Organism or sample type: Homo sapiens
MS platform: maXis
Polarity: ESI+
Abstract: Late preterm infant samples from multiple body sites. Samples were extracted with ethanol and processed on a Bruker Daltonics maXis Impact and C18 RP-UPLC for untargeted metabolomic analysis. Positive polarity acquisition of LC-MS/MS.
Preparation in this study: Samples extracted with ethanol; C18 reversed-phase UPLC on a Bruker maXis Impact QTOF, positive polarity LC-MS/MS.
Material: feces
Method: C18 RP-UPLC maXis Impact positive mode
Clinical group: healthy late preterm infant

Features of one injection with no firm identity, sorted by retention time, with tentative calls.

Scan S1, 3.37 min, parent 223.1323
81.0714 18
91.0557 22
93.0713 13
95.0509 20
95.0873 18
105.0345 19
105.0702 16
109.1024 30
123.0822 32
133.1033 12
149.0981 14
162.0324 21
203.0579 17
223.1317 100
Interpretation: Best ion formula, uncertain: C13H19O3+.
Assigned peaks: m/z 81.0714 C6H9+; m/z 91.0557 C7H7+; m/z 93.0713 C7H9+; m/z 95.0509 C6H7O+; m/z 95.0873 C7H11+; m/z 105.0345 C7H5O+; m/z 105.0702 C8H9+; m/z 109.1024 C8H13+; m/z 123.0822 C8H11O+; m/z 133.1033 C10H13+; m/z 149.0981 C10H13O+; m/z 223.1317 C13H19O3+ (precursor)

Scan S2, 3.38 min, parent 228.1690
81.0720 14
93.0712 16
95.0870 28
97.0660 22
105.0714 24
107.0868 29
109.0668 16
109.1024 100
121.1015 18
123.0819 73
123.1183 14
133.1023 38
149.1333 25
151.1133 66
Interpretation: Ion C13H23O3+, likely [M+H]+ of C13H22O3; structure open. The selected precursor is its M+1 isotope peak.

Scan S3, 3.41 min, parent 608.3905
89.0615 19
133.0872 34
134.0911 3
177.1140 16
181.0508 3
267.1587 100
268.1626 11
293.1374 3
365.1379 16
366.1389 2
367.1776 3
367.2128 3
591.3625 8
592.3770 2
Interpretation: Tentatively HO-PEG13-OH, OCCOCCOCCOCCOCCOCCOCCOCCOCCOCCOCCOCCOCCO (C26H54O14, [M+NH4]+). Class: Organooxygen compounds.
Assigned peaks: m/z 89.0615 C4H9O2+; m/z 133.0872 C6H13O3+; m/z 177.1140 C8H17O4+; m/z 267.1587 C15H23O4+; m/z 591.3625 C26H55O14+
Ranked candidates for C26H54O14 [M+NH4]+: HO-PEG13-OH, OCCOCCOCCOCCOCCOCCOCCOCCOCCOCCOCCOCCOCCO: 0.68; something else: 0.32

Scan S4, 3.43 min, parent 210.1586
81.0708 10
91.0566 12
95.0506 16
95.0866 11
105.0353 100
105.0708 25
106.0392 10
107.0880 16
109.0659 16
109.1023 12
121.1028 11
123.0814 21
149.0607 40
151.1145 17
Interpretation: Best ion formula, uncertain: C13H21O2+. The selected precursor is its M+1 isotope peak.

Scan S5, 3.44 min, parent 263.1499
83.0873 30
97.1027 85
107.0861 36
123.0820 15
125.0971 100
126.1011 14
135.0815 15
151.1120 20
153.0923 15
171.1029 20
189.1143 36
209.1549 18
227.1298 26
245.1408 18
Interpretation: Likely the lipid MG 9:1;O2 (C12H22O6, [M+H]+).
Assigned peaks: m/z 83.0873 C6H11+; m/z 97.1027 C7H13+; m/z 107.0861 C8H11+; m/z 123.0820 C8H11O+; m/z 125.0971 C8H13O+; m/z 135.0815 C9H11O+; m/z 151.1120 C10H15O+; m/z 153.0923 C9H13O2+; m/z 171.1029 C9H15O3+; m/z 189.1143 C9H17O4+; m/z 227.1298 C12H19O4+; m/z 245.1408 C12H21O5+

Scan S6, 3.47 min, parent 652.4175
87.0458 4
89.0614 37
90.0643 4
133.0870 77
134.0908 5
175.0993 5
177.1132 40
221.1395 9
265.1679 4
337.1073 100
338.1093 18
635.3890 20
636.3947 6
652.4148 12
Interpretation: Ion formula C28H62NO15+; adduct and structure open. Class: Organooxygen compounds.
Assigned peaks: m/z 89.0614 C4H9O2+; m/z 133.0870 C6H13O3+; m/z 177.1132 C8H17O4+; m/z 221.1395 C10H21O5+; m/z 635.3890 C28H59O15+; m/z 652.4148 C28H62NO15+ (precursor)

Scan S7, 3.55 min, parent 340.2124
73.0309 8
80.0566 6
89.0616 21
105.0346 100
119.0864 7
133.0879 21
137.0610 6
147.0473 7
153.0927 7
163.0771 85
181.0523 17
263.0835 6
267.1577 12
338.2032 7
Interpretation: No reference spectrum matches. Formula candidates: C18H30NO5+ (score 0.65, explains 78%). Assuming C18H30NO5+: fragments: 267.1577 C15H23O4+, 181.0523 C9H9O4+, 163.0771 C10H11O2+, 153.0927 C9H13O2+, 137.0610 C8H9O2+, 119.0864 C9H11+, 105.0346 C7H5O+.

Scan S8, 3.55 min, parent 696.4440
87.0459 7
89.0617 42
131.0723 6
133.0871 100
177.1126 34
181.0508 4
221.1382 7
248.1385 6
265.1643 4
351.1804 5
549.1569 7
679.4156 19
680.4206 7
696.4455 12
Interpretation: [M+NH4]+ of C30H62O16, probably HO-PEG15-OH, OCCOCCOCCOCCOCCOCCOCCOCCOCCOCCOCCOCCOCCOCCOCCO. A better scan would help confirm this.
Assigned peaks: m/z 87.0459 C4H7O2+; m/z 89.0617 C4H9O2+ from *CCOCCO; m/z 131.0723 C6H11O3+; m/z 133.0871 C6H13O3+ from *CCOCCOCCO; m/z 177.1126 C8H17O4+ from *CCOCCOCCOCCO; m/z 221.1382 C10H21O5+ from *CCOCCOCCOCCOCCO; m/z 265.1643 C12H25O6+ from *CCOCCOCCOCCOCCOCCO; m/z 351.1804 C19H27O6+; m/z 679.4156 C30H63O16+; m/z 696.4455 C30H66NO16+ (precursor)
Ranked candidates for C30H62O16 [M+NH4]+: HO-PEG15-OH, OCCOCCOCCOCCOCCOCCOCCOCCOCCOCCOCCOCCOCCOCCOCCO: 0.89; something else: 0.11

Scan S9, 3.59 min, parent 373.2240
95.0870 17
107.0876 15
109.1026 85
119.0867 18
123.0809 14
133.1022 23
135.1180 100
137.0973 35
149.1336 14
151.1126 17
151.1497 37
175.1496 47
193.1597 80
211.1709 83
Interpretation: Ion C19H33O7+, likely [M+H]+ of C19H32O7; structure open. Class: Fatty Acyls.
Assigned peaks: m/z 95.0870 C7H11+; m/z 107.0876 C8H11+; m/z 109.1026 C8H13+; m/z 119.0867 C9H11+; m/z 123.0809 C8H11O+; m/z 133.1022 C10H13+; m/z 135.1180 C10H15+; m/z 137.0973 C9H13O+; m/z 149.1336 C11H17+; m/z 151.1126 C10H15O+; m/z 151.1497 C11H19+; m/z 175.1496 C13H19+; m/z 193.1597 C13H21O+; m/z 211.1709 C13H23O2+
Ranked candidates for C19H32O7 [M+H]+: CC1=CC(=O)CC(C)(C)C1CCC(C)OC1OC(CO)C(O)C(O)C1O: 0.12; something else: 0.88

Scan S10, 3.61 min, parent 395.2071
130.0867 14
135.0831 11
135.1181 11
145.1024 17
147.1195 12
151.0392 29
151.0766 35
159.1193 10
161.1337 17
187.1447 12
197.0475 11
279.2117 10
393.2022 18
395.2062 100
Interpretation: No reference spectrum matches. No confident formula. Fragments with one fitting formula: 135.1181 C10H15+.

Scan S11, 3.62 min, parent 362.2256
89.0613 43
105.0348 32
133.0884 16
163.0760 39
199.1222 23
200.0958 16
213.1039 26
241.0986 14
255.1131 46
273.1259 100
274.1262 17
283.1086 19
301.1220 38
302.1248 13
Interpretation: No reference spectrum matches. No confident formula. Fragments with one fitting formula: 89.0613 C4H9O2+.

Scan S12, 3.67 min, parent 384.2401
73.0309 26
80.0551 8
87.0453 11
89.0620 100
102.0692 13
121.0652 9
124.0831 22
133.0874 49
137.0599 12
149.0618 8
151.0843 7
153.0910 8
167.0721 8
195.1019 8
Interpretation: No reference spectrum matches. No confident formula. Fragments with one fitting formula: 89.0620 C4H9O2+, 87.0453 C4H7O2+.

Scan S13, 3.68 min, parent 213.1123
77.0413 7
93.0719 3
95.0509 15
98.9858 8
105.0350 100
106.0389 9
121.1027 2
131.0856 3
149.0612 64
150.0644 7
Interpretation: Best ion formula, uncertain: C11H17O4+. A better scan would help confirm this.
Assigned peaks: m/z 95.0509 C6H7O+; m/z 105.0350 C7H5O+; m/z 149.0612 C9H9O2+

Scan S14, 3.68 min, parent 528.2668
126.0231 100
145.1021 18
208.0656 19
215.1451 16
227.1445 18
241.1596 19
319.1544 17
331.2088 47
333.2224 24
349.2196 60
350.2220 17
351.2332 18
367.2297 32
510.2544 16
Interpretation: Best ion formula, uncertain: C26H42NO8S+.
Assigned peaks: m/z 126.0231 C2H8NO3S+; m/z 145.1021 C11H13+; m/z 208.0656 C7H14NO4S+; m/z 227.1445 C16H19O+; m/z 241.1596 C17H21O+; m/z 319.1544 C18H23O5+; m/z 510.2544 C26H40NO7S+

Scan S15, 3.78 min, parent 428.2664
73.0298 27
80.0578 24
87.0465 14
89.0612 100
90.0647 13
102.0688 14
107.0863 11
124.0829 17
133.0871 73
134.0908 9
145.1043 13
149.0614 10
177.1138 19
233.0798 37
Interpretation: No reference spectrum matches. No confident formula. Fragments with one fitting formula: 89.0612 C4H9O2+, 73.0298 C3H5O2+.
